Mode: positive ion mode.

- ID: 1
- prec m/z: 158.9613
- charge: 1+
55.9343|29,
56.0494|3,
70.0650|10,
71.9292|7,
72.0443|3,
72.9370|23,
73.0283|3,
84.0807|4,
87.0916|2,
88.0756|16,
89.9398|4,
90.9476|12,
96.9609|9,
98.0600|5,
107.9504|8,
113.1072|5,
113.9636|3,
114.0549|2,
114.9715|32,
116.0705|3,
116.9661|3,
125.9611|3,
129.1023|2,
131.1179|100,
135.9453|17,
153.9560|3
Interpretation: Likely iron adduct ion: FeC3H5NO3+. Observed at 883 s. Energy setting: 35.

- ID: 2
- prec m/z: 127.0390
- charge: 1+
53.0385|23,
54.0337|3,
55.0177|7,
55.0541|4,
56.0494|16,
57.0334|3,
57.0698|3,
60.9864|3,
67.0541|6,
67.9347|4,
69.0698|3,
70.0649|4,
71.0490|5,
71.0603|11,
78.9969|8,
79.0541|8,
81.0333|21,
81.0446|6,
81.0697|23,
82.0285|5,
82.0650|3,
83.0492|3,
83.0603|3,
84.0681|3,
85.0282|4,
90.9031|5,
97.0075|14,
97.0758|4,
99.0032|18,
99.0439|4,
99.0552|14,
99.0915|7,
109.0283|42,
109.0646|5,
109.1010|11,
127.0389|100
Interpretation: The ion is C6H7O3+. The spectrum may be mixed. Observed at 883 s. Energy setting: 35.

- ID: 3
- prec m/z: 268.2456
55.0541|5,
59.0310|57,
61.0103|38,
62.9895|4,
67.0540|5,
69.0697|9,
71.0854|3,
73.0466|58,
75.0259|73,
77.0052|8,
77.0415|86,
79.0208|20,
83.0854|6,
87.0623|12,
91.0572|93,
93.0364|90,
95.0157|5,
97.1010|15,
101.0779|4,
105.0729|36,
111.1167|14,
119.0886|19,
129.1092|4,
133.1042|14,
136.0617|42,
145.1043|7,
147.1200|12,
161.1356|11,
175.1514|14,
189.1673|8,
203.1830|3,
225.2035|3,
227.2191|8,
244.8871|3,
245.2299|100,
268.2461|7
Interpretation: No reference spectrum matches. No confident formula. Observed at 883 s. Energy setting: 35.

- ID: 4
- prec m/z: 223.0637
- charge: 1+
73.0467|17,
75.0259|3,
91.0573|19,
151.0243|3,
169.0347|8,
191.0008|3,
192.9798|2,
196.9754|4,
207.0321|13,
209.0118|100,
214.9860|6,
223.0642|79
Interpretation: Likely metal adduct ion. Observed at 884 s. Energy setting: 35.

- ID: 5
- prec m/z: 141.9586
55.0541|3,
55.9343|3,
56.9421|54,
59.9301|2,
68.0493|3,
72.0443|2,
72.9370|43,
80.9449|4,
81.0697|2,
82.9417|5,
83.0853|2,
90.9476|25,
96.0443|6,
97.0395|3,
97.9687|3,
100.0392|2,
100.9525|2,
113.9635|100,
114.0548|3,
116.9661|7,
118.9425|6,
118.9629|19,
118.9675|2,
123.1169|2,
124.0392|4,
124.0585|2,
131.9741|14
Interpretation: Likely iron adduct ion: FeC3H4NO2+. Observed at 884 s. Energy setting: 35.

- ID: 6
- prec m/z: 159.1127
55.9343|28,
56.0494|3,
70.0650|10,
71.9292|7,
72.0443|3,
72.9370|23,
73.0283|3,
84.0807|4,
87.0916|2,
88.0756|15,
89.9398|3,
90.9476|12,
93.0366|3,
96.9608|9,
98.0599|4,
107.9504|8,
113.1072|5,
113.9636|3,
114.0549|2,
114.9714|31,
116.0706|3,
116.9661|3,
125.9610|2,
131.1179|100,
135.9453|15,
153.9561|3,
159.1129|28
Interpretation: Tentatively 4-(2-hydroxyethyl)piperazine-1-carbaldehyde, O=CN1CCN(CCO)CC1 or a related isomer (C7H14N2O2, [M+H]+). The spectrum may be mixed. Observed at 884 s. Energy setting: 35.
Annotated peaks: 159.1129 = C7H15N2O2+ (precursor); 131.1179 = C6H15N2O+ loss of CO; 113.1072 = C6H13N2+ loss of CH2O2; 88.0756 = C4H10NO+ loss of C3H5NO; 84.0807 = C5H10N+ loss of C2H5NO2; 70.0650 = C4H8N+ loss of C3H7NO2
Ranked candidates for C7H14N2O2 [M+H]+: 39% 4-(2-hydroxyethyl)piperazine-1-carbaldehyde, O=CN1CCN(CCO)CC1; 3% 2-(2-hydroxyethyl)piperazine-1-carbaldehyde, O=CN1CCNCC1CCO; 58% other

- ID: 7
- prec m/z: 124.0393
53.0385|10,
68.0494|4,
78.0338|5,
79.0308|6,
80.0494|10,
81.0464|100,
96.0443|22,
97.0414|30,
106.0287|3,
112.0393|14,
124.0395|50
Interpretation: Likely formula C6H5NO2 ([M+H]+, ion C6H6NO2+). The spectrum may be mixed. Observed at 884 s. Energy setting: 35.

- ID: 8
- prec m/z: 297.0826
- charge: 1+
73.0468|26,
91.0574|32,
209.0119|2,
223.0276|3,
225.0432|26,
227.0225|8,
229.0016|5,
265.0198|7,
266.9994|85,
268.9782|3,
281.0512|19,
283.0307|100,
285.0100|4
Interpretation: Likely siloxane background ion. Observed at 884 s. Energy setting: 35.

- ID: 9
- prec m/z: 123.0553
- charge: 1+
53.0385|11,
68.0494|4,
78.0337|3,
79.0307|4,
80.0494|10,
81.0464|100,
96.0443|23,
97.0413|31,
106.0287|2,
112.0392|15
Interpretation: The ion is C6H7N2O+. Much of the strong signal is not assigned to this ion. Observed at 885 s. Energy setting: 35.

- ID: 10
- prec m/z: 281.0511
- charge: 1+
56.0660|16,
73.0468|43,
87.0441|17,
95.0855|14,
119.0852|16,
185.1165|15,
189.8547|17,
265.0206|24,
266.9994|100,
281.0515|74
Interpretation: Likely siloxane background ion. This scan alone may not settle the call. Observed at 885 s. Energy setting: 35.

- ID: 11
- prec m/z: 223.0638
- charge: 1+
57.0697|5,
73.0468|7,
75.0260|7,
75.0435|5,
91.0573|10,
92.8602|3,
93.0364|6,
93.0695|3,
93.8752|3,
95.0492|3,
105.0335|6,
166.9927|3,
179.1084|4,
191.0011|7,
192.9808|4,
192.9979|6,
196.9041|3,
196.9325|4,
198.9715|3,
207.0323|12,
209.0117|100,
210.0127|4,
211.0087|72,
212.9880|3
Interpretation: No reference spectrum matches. No confident formula. Fragments with one fitting formula: 75.0435 C3H7O2+, 57.0697 C4H9+. Observed at 885 s. Energy setting: 35.

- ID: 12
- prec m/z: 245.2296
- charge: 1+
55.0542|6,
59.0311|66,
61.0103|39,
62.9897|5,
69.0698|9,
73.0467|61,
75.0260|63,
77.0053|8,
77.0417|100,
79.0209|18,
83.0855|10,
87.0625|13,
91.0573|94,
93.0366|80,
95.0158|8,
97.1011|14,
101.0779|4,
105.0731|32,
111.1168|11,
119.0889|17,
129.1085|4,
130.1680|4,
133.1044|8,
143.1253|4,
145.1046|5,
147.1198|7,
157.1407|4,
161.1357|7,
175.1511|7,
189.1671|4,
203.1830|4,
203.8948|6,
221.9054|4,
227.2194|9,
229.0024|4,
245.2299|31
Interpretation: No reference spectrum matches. No confident formula. Observed at 885 s. Energy setting: 35.

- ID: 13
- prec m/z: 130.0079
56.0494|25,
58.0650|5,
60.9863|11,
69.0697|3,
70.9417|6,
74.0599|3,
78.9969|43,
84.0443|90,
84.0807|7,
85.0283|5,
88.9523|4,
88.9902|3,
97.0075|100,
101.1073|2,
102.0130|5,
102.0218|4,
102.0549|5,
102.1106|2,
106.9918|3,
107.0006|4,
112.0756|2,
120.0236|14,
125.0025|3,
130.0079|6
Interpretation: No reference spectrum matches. No confident formula. Fragments with one fitting formula: 85.0283 C4H5O2+. Observed at 885 s. Energy setting: 35.

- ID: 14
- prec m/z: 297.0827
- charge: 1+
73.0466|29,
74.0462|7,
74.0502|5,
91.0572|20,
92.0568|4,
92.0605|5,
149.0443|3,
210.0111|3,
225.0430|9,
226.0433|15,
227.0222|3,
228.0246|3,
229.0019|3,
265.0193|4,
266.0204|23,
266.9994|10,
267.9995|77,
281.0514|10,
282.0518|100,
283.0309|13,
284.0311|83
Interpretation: Likely metal adduct ion. Observed at 885 s. Energy setting: 35.

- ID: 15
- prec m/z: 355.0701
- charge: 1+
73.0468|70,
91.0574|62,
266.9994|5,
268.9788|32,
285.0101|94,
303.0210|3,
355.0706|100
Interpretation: Likely siloxane background ion. Observed at 886 s. Energy setting: 35.

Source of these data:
Organism or sample type: Homo sapiens
Instrument: Thermo Orbitrap Fusion Lumos Tribrid
Method: reversed-phase positive mode
Material: pre-infusion CD19 CAR-T cells
Clinical group: leukemia
Run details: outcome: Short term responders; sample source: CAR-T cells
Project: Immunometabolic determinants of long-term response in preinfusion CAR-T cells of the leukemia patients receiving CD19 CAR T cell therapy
